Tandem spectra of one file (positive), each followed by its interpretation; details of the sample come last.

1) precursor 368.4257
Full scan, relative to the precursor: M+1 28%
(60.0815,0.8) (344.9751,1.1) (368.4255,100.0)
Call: Best ion formula, uncertain: C25H54N+. Retention time: 1016 s.

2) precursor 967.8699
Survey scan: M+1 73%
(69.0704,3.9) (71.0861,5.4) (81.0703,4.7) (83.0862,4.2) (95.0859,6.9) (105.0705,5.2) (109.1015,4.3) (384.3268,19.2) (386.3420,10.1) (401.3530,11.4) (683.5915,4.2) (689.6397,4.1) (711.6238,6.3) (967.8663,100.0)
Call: The ion is C61H116NaO6+. Estimated probability 0.96. Retention time: 1017 s.
Peaks:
- 69.0704 C5H9+
- 71.0861 C5H11+
- 81.0703 C6H9+
- 83.0862 C6H11+
- 95.0859 C7H11+
- 105.0705 C8H9+
- 109.1015 C8H13+
- 967.8663 C61H116NaO6+ (precursor)

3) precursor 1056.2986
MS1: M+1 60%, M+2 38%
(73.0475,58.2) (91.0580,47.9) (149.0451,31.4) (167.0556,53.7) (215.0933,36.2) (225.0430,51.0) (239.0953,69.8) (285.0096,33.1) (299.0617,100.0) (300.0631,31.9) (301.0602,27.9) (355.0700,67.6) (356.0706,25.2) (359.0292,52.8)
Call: Small ions: 149.0451 C5H9O5+. No formula scored well. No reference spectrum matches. Retention time: 1023 s.

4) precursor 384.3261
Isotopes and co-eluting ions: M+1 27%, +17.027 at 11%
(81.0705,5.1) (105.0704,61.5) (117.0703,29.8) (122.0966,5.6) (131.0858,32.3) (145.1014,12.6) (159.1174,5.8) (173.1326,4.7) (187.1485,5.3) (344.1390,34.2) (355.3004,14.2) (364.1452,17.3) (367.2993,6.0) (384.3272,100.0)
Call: Best ion formula, uncertain: C26H42NO+. Estimated probability 0.76. Retention time: 1023 s.
Peaks:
- 81.0705 C6H9+
- 105.0704 C8H9+
- 117.0703 C9H9+
- 122.0966 C8H12N+
- 131.0858 C10H11+
- 145.1014 C11H13+
- 159.1174 C12H15+
- 173.1326 C13H17+
- 187.1485 C14H19+
- 355.3004 C25H39O+ (loss of CH3N)
- 384.3272 C26H42NO+ (precursor)

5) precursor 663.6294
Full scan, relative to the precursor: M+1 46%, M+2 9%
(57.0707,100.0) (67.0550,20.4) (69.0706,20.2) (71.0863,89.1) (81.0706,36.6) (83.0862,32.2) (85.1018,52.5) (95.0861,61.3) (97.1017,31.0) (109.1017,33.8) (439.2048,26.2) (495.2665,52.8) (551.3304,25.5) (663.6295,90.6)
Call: Best ion formula, uncertain: C43H83O4+. Retention time: 1024 s.
Peaks:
- 57.0707 C4H9+
- 67.0550 C5H7+
- 69.0706 C5H9+
- 71.0863 C5H11+
- 81.0706 C6H9+
- 83.0862 C6H11+
- 85.1018 C6H13+
- 95.0861 C7H11+
- 97.1017 C7H13+
- 109.1017 C8H13+
- 663.6295 C43H83O4+ (precursor)

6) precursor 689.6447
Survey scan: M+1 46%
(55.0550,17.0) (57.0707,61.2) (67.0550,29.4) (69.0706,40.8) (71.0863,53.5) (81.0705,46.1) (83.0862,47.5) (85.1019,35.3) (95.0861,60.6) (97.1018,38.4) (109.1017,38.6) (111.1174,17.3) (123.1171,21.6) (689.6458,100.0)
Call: Best ion formula, uncertain: C45H85O4+. Estimated probability 0.86. Retention time: 1026 s.
Peaks:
- 55.0550 C4H7+
- 57.0707 C4H9+
- 67.0550 C5H7+
- 69.0706 C5H9+
- 71.0863 C5H11+
- 81.0705 C6H9+
- 83.0862 C6H11+
- 85.1019 C6H13+
- 95.0861 C7H11+
- 97.1018 C7H13+
- 109.1017 C8H13+
- 111.1174 C8H15+
- 123.1171 C9H15+
- 689.6458 C45H85O4+ (precursor)

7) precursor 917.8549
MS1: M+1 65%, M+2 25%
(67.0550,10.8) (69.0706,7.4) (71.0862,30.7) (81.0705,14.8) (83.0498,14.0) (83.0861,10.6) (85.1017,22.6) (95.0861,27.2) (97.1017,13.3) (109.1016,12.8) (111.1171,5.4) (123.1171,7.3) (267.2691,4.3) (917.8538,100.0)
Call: Best ion formula, uncertain: C59H113O6+. Retention time: 1030 s.
Peaks:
- 67.0550 C5H7+
- 69.0706 C5H9+
- 71.0862 C5H11+
- 81.0705 C6H9+
- 83.0498 C5H7O+
- 83.0861 C6H11+
- 85.1017 C6H13+
- 95.0861 C7H11+
- 97.1017 C7H13+
- 109.1016 C8H13+
- 111.1171 C8H15+
- 123.1171 C9H15+
- 267.2691 C18H35O+
- 917.8538 C59H113O6+ (precursor)

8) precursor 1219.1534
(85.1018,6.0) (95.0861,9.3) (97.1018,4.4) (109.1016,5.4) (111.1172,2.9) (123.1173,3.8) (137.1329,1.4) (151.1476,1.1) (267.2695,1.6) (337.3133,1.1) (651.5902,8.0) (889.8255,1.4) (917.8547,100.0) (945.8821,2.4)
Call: Best ion formula, uncertain: C77H152NO8+. Estimated probability 0.65. Retention time: 1030 s.
Chance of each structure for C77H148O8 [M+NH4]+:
- CCCCCCCCCCCCCCCCCC(=O)OCC(COC(=O)CCCCCCCCCCCCCCCCC)(COC(=O)CCCCCCCCCCCCCCCCC)COC(=O)CCCCCCCCCCCCCCCCC: 0.38
- CC(C)CCCCCCCCCCCCCCC(=O)OCC(COC(=O)CCCCCCCCCCCCCCC(C)C)(COC(=O)CCCCCCCCCCCCCCC(C)C)COC(=O)CCCCCCCCCCCCCCC(C)C: 0.10
- CCCCCCCCCCCCCCCC(C)C(=O)OCC(COC(=O)C(C)CCCCCCCCCCCCCCC)(COC(=O)C(C)CCCCCCCCCCCCCCC)COC(=O)C(C)CCCCCCCCCCCCCCC: 0.03
- none of these: 0.49
Peaks:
- 85.1018 C6H13+
- 95.0861 C7H11+
- 97.1018 C7H13+
- 109.1016 C8H13+
- 917.8547 C59H113O6+

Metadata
Organism or sample type: Danio rerio
Instrument: Thermo Q Exactive HF-X Orbitrap
This injection: method: reversed phase C18, positive/negative switching, lipidomics; material: muscle; genotype: wild type; time: 4 weeks; chromatography: Reversed phase; ACQUITY UPLC BEH C18 (100 x 2.1mm,1.7um)
Study: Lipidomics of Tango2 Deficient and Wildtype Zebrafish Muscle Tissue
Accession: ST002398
